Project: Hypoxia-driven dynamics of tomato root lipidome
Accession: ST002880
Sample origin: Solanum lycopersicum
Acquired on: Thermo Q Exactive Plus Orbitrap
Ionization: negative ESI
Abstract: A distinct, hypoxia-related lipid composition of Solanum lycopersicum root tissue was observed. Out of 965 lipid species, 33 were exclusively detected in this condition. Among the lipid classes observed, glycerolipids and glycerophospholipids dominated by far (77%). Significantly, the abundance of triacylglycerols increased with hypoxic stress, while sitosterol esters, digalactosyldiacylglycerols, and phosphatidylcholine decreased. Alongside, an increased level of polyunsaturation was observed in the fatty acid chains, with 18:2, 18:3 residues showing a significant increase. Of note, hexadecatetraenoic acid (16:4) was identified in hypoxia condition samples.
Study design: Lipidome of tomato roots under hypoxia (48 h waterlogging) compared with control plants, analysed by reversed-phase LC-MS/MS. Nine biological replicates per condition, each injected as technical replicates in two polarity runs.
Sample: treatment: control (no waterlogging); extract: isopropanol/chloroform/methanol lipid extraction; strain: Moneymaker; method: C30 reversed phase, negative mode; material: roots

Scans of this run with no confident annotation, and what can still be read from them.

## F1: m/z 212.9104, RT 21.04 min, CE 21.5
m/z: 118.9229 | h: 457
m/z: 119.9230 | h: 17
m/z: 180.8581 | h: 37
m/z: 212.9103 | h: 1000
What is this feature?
Reads as inorganic or metal-containing ion. (p = 0.80)

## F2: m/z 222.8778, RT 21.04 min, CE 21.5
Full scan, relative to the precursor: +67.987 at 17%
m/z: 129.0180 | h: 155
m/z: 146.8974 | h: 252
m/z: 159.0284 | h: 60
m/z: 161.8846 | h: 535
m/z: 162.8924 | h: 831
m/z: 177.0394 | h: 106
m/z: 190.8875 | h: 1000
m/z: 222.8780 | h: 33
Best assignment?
Reads as inorganic or metal-containing ion. (p = 0.80)

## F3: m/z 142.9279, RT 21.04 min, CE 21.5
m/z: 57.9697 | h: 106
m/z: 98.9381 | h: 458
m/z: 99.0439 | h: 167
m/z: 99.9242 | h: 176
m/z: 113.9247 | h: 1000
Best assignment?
Reads as inorganic or metal-containing ion. (p = 0.80) The spectrum may be mixed.

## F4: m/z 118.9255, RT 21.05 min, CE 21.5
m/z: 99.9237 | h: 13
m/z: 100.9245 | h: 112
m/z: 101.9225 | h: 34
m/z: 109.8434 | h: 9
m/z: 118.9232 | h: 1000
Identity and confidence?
Reads as inorganic or metal-containing ion. (p = 0.80) The spectrum may be mixed.

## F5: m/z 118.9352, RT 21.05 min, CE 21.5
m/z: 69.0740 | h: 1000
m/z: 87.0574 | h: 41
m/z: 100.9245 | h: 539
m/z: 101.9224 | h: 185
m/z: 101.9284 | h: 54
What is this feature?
Reads as inorganic or metal-containing ion. A better scan would help confirm this. (p = 0.78) The spectrum may be mixed.

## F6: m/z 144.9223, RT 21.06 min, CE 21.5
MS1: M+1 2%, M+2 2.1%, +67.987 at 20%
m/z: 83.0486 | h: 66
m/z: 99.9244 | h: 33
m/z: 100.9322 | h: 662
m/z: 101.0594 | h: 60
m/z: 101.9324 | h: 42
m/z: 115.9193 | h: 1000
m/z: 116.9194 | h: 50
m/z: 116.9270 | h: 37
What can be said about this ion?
Reads as inorganic or metal-containing ion. (p = 0.80)

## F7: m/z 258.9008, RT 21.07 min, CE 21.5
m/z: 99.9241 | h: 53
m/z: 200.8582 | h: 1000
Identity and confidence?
Reads as inorganic or metal-containing ion. A better scan would help confirm this. (p = 0.78)

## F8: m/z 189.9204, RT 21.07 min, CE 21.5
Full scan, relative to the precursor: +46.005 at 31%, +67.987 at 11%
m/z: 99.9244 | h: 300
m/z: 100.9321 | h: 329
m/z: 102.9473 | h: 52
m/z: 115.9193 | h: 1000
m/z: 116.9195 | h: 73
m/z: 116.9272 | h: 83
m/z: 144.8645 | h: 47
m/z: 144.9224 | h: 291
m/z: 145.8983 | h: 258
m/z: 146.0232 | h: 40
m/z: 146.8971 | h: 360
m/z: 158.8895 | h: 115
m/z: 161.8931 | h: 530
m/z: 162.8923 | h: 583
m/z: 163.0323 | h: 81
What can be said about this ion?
Reads as inorganic or metal-containing ion. (p = 0.80)

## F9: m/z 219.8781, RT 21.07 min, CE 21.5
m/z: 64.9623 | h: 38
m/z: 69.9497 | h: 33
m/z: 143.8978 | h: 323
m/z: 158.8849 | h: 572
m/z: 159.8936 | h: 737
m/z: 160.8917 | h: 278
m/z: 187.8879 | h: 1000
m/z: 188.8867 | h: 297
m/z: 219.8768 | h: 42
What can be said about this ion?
Reads as inorganic or metal-containing ion. (p = 0.80)

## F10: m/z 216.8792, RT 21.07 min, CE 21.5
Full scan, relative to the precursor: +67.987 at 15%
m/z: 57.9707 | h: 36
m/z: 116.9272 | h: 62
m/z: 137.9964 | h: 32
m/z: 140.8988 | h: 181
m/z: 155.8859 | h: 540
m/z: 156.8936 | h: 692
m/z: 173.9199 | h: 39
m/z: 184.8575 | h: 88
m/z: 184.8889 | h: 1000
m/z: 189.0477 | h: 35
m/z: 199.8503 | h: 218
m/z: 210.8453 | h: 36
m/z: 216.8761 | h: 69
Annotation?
Reads as inorganic or metal-containing ion. (p = 0.80)

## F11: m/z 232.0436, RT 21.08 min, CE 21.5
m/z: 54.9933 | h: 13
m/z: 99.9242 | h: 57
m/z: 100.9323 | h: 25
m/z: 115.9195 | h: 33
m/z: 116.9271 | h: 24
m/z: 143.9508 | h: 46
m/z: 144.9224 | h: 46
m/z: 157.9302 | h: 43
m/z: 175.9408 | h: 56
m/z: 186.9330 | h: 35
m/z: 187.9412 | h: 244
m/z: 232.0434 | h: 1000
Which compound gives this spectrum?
Reads as inorganic or metal-containing ion. (p = 0.80) The spectrum may be mixed.

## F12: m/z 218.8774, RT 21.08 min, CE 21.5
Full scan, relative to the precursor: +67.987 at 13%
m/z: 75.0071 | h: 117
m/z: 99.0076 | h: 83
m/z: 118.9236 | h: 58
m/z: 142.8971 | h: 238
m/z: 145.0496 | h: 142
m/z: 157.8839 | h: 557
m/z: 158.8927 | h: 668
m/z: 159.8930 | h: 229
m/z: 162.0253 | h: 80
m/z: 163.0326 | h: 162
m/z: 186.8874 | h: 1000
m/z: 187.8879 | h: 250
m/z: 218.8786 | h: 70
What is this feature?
Reads as inorganic or metal-containing ion. (p = 0.80)

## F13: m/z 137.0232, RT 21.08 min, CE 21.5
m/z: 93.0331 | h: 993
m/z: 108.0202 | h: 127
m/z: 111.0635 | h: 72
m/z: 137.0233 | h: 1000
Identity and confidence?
Reads as inorganic or metal-containing ion. A better scan would help confirm this. (p = 0.78) The spectrum may be mixed.

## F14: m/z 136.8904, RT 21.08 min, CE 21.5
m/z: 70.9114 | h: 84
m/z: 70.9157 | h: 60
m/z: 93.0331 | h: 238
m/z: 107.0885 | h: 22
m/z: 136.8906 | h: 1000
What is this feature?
Reads as inorganic or metal-containing ion. A better scan would help confirm this. (p = 0.78) The spectrum may be mixed.

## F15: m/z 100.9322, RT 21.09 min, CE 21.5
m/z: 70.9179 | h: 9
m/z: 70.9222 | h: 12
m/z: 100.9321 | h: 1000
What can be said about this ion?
Reads as inorganic or metal-containing ion. A better scan would help confirm this. (p = 0.78)

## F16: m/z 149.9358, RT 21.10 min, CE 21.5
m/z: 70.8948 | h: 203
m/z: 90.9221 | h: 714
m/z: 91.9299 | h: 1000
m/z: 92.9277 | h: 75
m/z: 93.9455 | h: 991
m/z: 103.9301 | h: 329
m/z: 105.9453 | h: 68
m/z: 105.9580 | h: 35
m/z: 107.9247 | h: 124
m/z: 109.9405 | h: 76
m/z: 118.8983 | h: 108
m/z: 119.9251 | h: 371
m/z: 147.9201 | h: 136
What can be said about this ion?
Reads as inorganic or metal-containing ion. (p = 0.80)

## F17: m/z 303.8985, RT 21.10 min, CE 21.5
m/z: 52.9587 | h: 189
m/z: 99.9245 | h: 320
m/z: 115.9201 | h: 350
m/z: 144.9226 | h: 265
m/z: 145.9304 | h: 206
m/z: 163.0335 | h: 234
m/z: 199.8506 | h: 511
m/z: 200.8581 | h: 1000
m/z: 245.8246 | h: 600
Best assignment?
Reads as inorganic or metal-containing ion. (p = 0.80)

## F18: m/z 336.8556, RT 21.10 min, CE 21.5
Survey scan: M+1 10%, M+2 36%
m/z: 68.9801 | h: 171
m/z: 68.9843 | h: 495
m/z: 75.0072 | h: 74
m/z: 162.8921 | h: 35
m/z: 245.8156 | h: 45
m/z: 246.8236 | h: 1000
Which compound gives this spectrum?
Reads as inorganic or metal-containing ion. (p = 0.80)

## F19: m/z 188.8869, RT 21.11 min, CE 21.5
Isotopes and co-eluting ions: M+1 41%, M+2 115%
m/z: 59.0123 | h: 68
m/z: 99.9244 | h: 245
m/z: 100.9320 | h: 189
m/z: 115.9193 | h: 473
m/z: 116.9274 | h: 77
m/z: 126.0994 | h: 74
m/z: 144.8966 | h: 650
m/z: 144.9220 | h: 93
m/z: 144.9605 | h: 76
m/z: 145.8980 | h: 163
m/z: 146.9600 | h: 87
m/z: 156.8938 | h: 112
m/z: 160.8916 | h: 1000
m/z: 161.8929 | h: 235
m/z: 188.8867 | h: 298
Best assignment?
Reads as inorganic or metal-containing ion. (p = 0.80)
